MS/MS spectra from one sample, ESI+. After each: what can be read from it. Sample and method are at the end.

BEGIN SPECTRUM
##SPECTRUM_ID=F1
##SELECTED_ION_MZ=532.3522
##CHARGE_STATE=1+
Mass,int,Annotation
81.0703,31,
83.0858,39,
85.1014,98,C6H13+
87.0444,30,
89.0599,992,C4H9O2+
95.0857,32,
97.1015,28,
107.0704,23,
109.1012,22,
117.0549,18,
130.0867,20,
133.0862,843,
151.0968,72,C6H15O4+
177.1126,126,C8H17O4+
195.1231,61,C8H19O5+
197.2272,14,
221.1386,14,
239.1495,999,C10H23O6+
281.2481,38,
295.2637,17,
309.2794,643,
435.3690,356,C24H51O6+
END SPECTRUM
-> [M+NH4]+ of C24H50O9S; a weak lead is CCCCCCCCCCCCCCOCCOCCOCCOCCOCCOS(=O)(=O)O or something close to it. RT = 12.7 min.
Chance of each structure for C24H50O9S [M+NH4]+: CCCCCCCCCCCCCCOCCOCCOCCOCCOCCOS(=O)(=O)O, p=55% | other, p=45%

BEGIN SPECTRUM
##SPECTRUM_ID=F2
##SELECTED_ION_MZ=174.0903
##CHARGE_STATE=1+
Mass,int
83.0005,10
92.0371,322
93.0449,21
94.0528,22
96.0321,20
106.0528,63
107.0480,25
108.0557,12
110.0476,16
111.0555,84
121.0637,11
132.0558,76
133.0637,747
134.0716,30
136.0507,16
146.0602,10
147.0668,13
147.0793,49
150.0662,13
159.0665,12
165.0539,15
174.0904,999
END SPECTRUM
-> Fragments with one fitting formula: 132.0558 C7H6N3+. No confident formula. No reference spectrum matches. RT = 12.5 min

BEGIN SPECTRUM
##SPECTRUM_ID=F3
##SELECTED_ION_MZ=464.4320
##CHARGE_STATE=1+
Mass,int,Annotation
83.0859,45,C6H11+
85.1015,337,C6H13+
87.0443,34,
89.0599,999,
97.1014,66,C7H13+
99.1171,37,
107.0704,70,C4H11O3+
111.1171,39,
113.1327,17,
117.0911,58,C6H13O2+
125.1328,25,
127.1484,20,
130.0865,21,
133.0862,397,
151.0968,64,C6H15O4+
177.1125,91,
195.1231,313,C8H19O5+
255.2672,26,
313.3107,30,
341.3428,19,
447.3508,15,
447.4052,247,C26H55O5+
END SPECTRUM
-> [M+NH4]+ of C26H54O5; a weak lead is 2-[2-[2-(2-octadecoxyethoxy)ethoxy]ethoxy]ethanol, CCCCCCCCCCCCCCCCCCOCCOCCOCCOCCO or something close to it. RT = 12.6 min.
Chance of each structure for C26H54O5 [M+NH4]+: 2-[2-[2-(2-octadecoxyethoxy)ethoxy]ethoxy]ethanol, CCCCCCCCCCCCCCCCCCOCCOCCOCCOCCO, p=69% | other, p=31%

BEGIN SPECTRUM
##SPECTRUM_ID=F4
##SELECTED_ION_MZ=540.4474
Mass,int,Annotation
81.0703,38,
85.1015,210,C6H13+
87.0444,44,C4H7O2+
88.0758,68,
89.0599,999,
93.0701,44,C7H9+
95.0858,40,C7H11+
97.1015,37,
106.0865,92,
109.1015,36,
117.0914,61,C6H13O2+
121.0650,233,C8H9O+
133.0862,644,
165.0914,174,C10H13O2+
177.1125,189,
209.1179,45,C12H17O3+
271.1546,407,C14H23O5+
327.2021,147,C14H31O8+
368.3177,71,
386.3258,78,
397.2947,99,
523.4214,49,C28H59O8+
END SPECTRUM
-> [M+NH4]+ of C28H58O8; a weak lead is CCCCCCCCCCCCCCOCCOCCOCCOCCOCCOCCOCCO or something close to it. RT = 12.6 min.
Chance of each structure for C28H58O8 [M+NH4]+: CCCCCCCCCCCCCCOCCOCCOCCOCCOCCOCCOCCO, p=41% | other, p=59%

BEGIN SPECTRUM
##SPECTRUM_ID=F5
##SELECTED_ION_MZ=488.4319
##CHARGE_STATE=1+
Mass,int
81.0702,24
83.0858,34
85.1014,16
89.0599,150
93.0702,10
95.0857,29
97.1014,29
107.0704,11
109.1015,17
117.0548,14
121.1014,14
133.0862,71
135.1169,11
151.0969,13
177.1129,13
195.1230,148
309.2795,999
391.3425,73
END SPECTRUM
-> Best ion formula, uncertain: C28H58NO5+. Much of the strong signal is not assigned to this ion. RT = 12.8 min

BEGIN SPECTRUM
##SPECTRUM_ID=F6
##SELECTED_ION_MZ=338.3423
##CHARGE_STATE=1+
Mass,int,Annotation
81.0702,422,C6H9+
83.0858,679,C6H11+
85.1014,203,C6H13+
93.0701,185,C7H9+
95.0857,452,C7H11+
97.0650,166,C6H9O+
97.1014,707,C7H13+
100.0759,203,C5H10NO+
107.0857,205,C8H11+
109.1014,313,C8H13+
111.0806,219,C7H11O+
111.1170,324,C8H15+
114.0916,217,C6H12NO+
121.1014,315,C9H13+
123.1170,147,C9H15+
128.1072,161,C7H14NO+
135.1171,368,C10H15+
149.1327,273,C11H17+
163.1483,153,C12H19+
303.3051,362,C22H39+
321.3158,391,C22H41O+
338.3423,999,C22H44NO+ precursor
END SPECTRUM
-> Ion C22H44NO+, likely [M+H]+ of C22H43NO; structure open. RT = 12.6 min

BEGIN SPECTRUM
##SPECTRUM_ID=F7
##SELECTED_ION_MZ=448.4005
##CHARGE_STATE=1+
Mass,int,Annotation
75.0443,258,C3H7O2+
83.0859,147,C6H11+
85.1015,474,C6H13+
87.0443,239,C4H7O2+
89.0599,245,
95.0856,87,C7H11+
97.0649,158,C6H9O+
97.1014,177,C7H13+
103.0393,155,C4H7O3+
103.0757,101,C5H11O2+
109.1013,94,C8H13+
111.1170,126,C8H15+
113.0599,190,C6H9O2+
115.0756,546,C6H11O2+
117.0550,94,C5H9O3+
146.1179,147,C7H16NO2+
147.1019,295,C7H15O3+
159.1019,222,C8H15O3+
203.1280,188,C10H19O4+
311.2951,999,
341.3057,203,
448.3972,177,C25H54NO5+ precursor
END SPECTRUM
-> The ion is C25H54NO5+. Another ion of the same compound would help confirm this. RT = 12.6 min

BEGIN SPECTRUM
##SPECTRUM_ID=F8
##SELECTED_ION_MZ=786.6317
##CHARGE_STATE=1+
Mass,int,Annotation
81.0701,36,
83.0858,111,C6H11+
85.1015,40,C6H13+
95.0857,39,
97.1013,204,C7H13+
99.0806,59,C6H11O+
101.0963,190,C6H13O+
111.1170,119,C8H15+
113.1327,312,C8H17+
115.0755,97,C6H11O2+
117.0912,999,C6H13O2+
119.1071,32,
121.1013,33,
153.1640,41,C11H21+
159.1378,54,C9H19O2+
171.1745,177,C11H23O+
175.1334,138,C9H19O3+
184.0741,63,
229.2167,213,C14H29O2+
233.1754,119,C12H25O4+
287.2579,48,C17H35O3+
447.3461,57,
END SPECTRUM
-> Ion C41H88NO12+, likely [M+NH4]+ of C41H84O12; structure open. RT = 12.4 min.
Chance of each structure for C41H84O12 [M+NH4]+: CCCCCCCCOCC(C)OCC(C)OCC(C)OCC(C)OCC(C)OCC(C)OCC(C)OCC(C)OCC(C)OCC(C)OCC(C)O (in silico), p=12% | other, p=88%

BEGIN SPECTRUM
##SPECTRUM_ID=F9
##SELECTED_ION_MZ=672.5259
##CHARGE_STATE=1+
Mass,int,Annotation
81.0702,59,C6H9+
83.0860,40,
85.1015,140,C6H13+
87.0443,104,C4H7O2+
89.0600,999,C4H9O2+
93.0700,25,
95.0856,39,
97.1011,31,
107.0704,31,
109.1013,43,C8H13+
117.0912,77,C6H13O2+
121.1011,36,
131.0706,28,
133.0863,592,
145.0863,97,C7H13O3+
147.1170,26,
161.1329,25,
173.1330,25,
177.1125,195,C8H17O4+
197.2262,33,
221.1377,31,
459.2808,51,C20H43O11+
END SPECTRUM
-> Ion C34H74NO11+, likely [M+NH4]+ of C34H70O11; structure open. RT = 12.9 min.
Chance of each structure for C34H70O11 [M+NH4]+: CCCCCCCCCCCCCCOCCOCCOCCOCCOCCOCCOCCOCCOCCOCCO, p=28% | CCCCCCCCCCCCC(C)OCCOCCOCCOCCOCCOCCOCCOCCOCCOCCO (in silico), p=5% | other, p=67%

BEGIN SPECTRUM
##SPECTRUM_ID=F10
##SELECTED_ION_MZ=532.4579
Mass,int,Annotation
81.0701,14,
83.0858,21,
85.1014,97,C6H13+
87.0442,21,
89.0599,902,
95.0858,15,
97.1012,16,
107.0705,24,
117.0550,13,
130.0865,16,
133.0862,715,
151.0968,69,C6H15O4+
177.1125,128,
195.1231,62,C8H19O5+
197.2269,15,
221.1388,13,
239.1494,999,C10H23O6+
283.2636,195,C18H35O2+
309.2794,165,
323.2951,42,
435.3688,351,C24H51O6+
452.3952,19,
END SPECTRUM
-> Ion C30H62NO6+, likely [M+NH4]+ of C30H58O6; structure open. RT = 12.6 min

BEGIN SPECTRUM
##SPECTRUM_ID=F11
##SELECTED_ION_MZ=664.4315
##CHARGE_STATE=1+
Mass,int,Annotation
81.0701,16,
85.1015,106,C6H13+
87.0442,58,C4H7O2+
89.0600,999,C4H9O2+
99.1170,19,
107.0704,25,
117.0912,26,
130.0866,20,
131.0709,21,
133.0862,719,
177.1125,237,C8H17O4+
197.2268,37,
221.1391,40,C10H21O5+
239.1495,24,
283.1757,40,C12H27O7+
309.2794,16,
311.2951,16,
327.2014,34,
329.3065,25,
371.2285,279,C16H35O9+
567.4484,225,C30H63O9+
584.4745,150,
END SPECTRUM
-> [M+NH4]+ of C30H62O12S; a weak lead is CCCCCCCCCCCCCCOCCOCCOCCOCCOCCOCCOCCOCCOS(=O)(=O)O or something close to it. RT = 12.9 min.
Chance of each structure for C30H62O12S [M+NH4]+: CCCCCCCCCCCCCCOCCOCCOCCOCCOCCOCCOCCOCCOS(=O)(=O)O, p=69% | other, p=31%

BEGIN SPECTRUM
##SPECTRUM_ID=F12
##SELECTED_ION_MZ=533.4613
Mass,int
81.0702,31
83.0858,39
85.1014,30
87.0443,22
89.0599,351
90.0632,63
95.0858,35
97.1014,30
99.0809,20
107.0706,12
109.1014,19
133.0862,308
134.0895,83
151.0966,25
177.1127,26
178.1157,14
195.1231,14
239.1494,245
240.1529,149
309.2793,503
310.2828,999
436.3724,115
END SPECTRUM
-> Best ion formula, uncertain: C30H62NO6+. What was isolated is the M+1 isotope of that ion. RT = 12.6 min

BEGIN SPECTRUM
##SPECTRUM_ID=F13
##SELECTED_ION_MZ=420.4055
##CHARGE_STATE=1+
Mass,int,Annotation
81.0699,11,
83.0857,17,
85.1015,176,C6H13+
87.0444,27,
89.0600,999,
95.0859,16,
97.0647,12,
97.1014,38,
99.1171,22,
107.0706,82,C4H11O3+
107.0860,17,
111.1172,20,
125.1327,11,
130.0869,22,
133.0862,234,
135.1173,13,
151.0968,561,C6H15O4+
171.1382,26,
195.1225,13,
340.2952,10,
341.3442,11,
403.3797,90,C24H51O4+
END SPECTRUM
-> [M+NH4]+ of C24H50O4; a weak lead is 2-[2-(2-octadecoxyethoxy)ethoxy]ethanol, CCCCCCCCCCCCCCCCCCOCCOCCOCCO or something close to it. RT = 12.7 min.
Chance of each structure for C24H50O4 [M+NH4]+: 2-[2-(2-octadecoxyethoxy)ethoxy]ethanol, CCCCCCCCCCCCCCCCCCOCCOCCOCCO, p=65% | CC(C)CCCCCCCCCCCCCCCOCCOCCOCCO (in silico), p=3% | other, p=32%

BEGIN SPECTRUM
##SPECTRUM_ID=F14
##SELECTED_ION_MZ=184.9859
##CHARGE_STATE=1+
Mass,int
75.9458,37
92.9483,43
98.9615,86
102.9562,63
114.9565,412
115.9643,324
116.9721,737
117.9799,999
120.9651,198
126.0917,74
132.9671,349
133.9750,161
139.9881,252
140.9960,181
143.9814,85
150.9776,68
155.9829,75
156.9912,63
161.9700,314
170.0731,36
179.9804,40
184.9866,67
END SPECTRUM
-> Likely inorganic or metal-containing ion. RT = 12.9 min

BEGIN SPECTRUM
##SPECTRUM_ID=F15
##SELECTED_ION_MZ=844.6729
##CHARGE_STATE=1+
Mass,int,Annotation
81.0702,60,C6H9+
83.0857,214,C6H11+
89.0600,94,
93.0699,96,C7H9+
95.0858,95,C7H11+
97.0647,66,C6H9O+
97.1013,209,C7H13+
99.0809,138,C6H11O+
101.0964,210,C6H13O+
105.0701,70,C8H9+
107.0858,87,C8H11+
111.1169,129,C8H15+
113.1328,338,C8H17+
115.0756,150,C6H11O2+
117.0549,142,C5H9O3+
117.0912,999,C6H13O2+
133.1008,79,
159.1385,88,C9H19O2+
171.1750,211,C11H23O+
175.1333,202,C9H19O3+
229.2162,164,C14H29O2+
447.3457,87,
END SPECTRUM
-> Ion C44H94NO13+, likely [M+NH4]+ of C44H90O13; structure open. RT = 12.6 min.
Chance of each structure for C44H90O13 [M+NH4]+: CCCCCCCCOCC(C)OCC(C)OCC(C)OCC(C)OCC(C)OCC(C)OCC(C)OCC(C)OCC(C)OCC(C)OCC(C)OCC(C)O (in silico), p=12% | other, p=88%

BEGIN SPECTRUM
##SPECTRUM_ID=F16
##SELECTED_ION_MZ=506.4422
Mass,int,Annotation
81.0702,91,C6H9+
83.0858,55,C6H11+
85.0650,121,C5H9O+
85.1014,103,C6H13+
87.0443,159,C4H7O2+
89.0599,635,
95.0858,67,C7H11+
97.1013,58,C7H13+
99.0806,176,C6H11O+
109.1015,42,C8H13+
117.0914,45,C6H13O2+
131.0706,45,C6H11O3+
133.0862,999,
143.1070,41,C8H15O2+
151.0966,49,C6H15O4+
217.1439,105,C11H21O4+
231.1596,119,C12H23O4+
249.1698,61,C12H25O5+
255.2327,67,C16H31O2+
283.2642,138,
297.2794,779,
309.3157,45,
END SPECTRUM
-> Best ion formula, uncertain: C28H60NO6+. RT = 12.5 min

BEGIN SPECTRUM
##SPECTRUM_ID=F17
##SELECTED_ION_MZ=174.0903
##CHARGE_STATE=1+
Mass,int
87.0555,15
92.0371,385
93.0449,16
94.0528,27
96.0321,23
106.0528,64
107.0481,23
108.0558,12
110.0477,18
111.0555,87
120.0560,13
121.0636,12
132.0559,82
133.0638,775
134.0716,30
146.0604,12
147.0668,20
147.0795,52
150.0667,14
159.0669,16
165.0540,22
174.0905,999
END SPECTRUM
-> Fragments with one fitting formula: 132.0559 C7H6N3+. No confident formula. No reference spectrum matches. RT = 13.0 min

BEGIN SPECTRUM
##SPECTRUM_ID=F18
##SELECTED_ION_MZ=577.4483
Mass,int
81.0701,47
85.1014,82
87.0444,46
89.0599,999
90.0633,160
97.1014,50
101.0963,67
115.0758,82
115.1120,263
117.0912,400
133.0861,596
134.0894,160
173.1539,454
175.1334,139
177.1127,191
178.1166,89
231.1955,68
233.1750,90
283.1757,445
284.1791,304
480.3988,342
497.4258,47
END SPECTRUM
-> Fragments with one fitting formula: 173.1539 C10H21O2+, 117.0912 C6H13O2+, 115.1120 C7H15O+, 115.0758 C6H11O2+, 101.0963 C6H13O+, 89.0599 C4H9O2+, 85.1014 C6H13+. Commonly read as 89.0599 (polyethylene glycol unit), though other structures fit. No confident formula. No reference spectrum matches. RT = 12.7 min

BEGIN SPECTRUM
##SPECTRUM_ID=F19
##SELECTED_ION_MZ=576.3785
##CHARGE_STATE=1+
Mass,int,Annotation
81.0702,30,
83.0858,38,
85.1014,58,C6H13+
87.0442,19,
89.0599,525,C4H9O2+
93.0699,14,
95.0857,34,
97.1015,28,
101.0963,15,
109.1018,17,
111.1169,16,
117.0547,20,
133.0861,324,
177.1124,118,C8H17O4+
195.1232,21,
239.1492,21,
281.2483,16,
283.1758,314,C12H27O7+
283.2629,15,
309.2794,999,C20H37O2+
479.3951,177,C26H55O7+
496.4209,23,
END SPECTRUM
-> Ion C26H58NO10S+, likely [M+NH4]+ of C26H54O10S; structure open. RT = 12.5 min.
Chance of each structure for C26H54O10S [M+NH4]+: CCCCCCCCCCCCCCOCCOCCOCCOCCOCCOCCOS(=O)(=O)O, p=48% | other, p=52%

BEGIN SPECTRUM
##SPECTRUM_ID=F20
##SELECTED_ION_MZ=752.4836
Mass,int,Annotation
81.0704,23,
83.0858,21,
85.0763,25,
85.1015,117,C6H13+
87.0443,108,C4H7O2+
89.0600,999,C4H9O2+
99.1170,23,
107.0703,22,
115.0756,29,
117.0914,78,C6H13O2+
131.0708,26,
133.0862,617,
177.1126,183,C8H17O4+
197.2272,56,C14H29+
221.1392,44,C10H21O5+
227.2016,33,
283.1753,30,
329.3060,26,
415.2553,22,
459.2820,130,C20H43O11+
655.4984,137,C34H71O11+
672.5279,161,
END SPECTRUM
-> [M+NH4]+ of C34H70O14S; a weak lead is CCCCCCCCCCCCCCOCCOCCOCCOCCOCCOCCOCCOCCOCCOCCOS(=O)(=O)O or something close to it. RT = 12.9 min.
Chance of each structure for C34H70O14S [M+NH4]+: CCCCCCCCCCCCCCOCCOCCOCCOCCOCCOCCOCCOCCOCCOCCOS(=O)(=O)O, p=57% | other, p=43%

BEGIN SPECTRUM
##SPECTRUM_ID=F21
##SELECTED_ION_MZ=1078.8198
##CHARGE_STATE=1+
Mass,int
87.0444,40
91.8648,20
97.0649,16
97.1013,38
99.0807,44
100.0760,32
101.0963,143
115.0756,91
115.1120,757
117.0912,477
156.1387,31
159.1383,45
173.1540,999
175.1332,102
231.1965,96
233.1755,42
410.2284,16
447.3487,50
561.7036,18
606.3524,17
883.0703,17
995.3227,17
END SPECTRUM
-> Fragments with one fitting formula: 173.1540 C10H21O2+, 117.0912 C6H13O2+, 115.1120 C7H15O+, 115.0756 C6H11O2+, 101.0963 C6H13O+. No confident formula. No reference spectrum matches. RT = 12.5 min

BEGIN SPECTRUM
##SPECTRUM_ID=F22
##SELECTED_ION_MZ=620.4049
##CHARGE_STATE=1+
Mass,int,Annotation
81.0702,20,
83.0858,18,
85.1015,132,C6H13+
87.0444,38,
89.0600,999,C4H9O2+
95.0857,23,
99.1171,22,
107.0704,21,
117.0547,22,
117.0912,23,
130.0862,19,
133.0862,764,
177.1125,210,C8H17O4+
195.1230,21,
197.2269,43,C14H29+
221.1386,42,C10H21O5+
239.1494,47,C10H23O6+
283.1758,51,C12H27O7+
327.2020,426,C14H31O8+
329.3059,23,
523.4212,260,C28H59O8+
540.4479,102,
END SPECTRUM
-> Likely CCCCCCCCCCCCCCOCCOCCOCCOCCOCCOCCOCCOS(=O)(=O)O or a close isomer (C28H58O11S, [M+NH4]+). Likely class: Organic sulfuric acids and derivatives. RT = 12.7 min.
Chance of each structure for C28H58O11S [M+NH4]+: CCCCCCCCCCCCCCOCCOCCOCCOCCOCCOCCOCCOS(=O)(=O)O, p=71% | other, p=29%

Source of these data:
Source given for the study: environmental samples
MS platform: Q Exactive
Study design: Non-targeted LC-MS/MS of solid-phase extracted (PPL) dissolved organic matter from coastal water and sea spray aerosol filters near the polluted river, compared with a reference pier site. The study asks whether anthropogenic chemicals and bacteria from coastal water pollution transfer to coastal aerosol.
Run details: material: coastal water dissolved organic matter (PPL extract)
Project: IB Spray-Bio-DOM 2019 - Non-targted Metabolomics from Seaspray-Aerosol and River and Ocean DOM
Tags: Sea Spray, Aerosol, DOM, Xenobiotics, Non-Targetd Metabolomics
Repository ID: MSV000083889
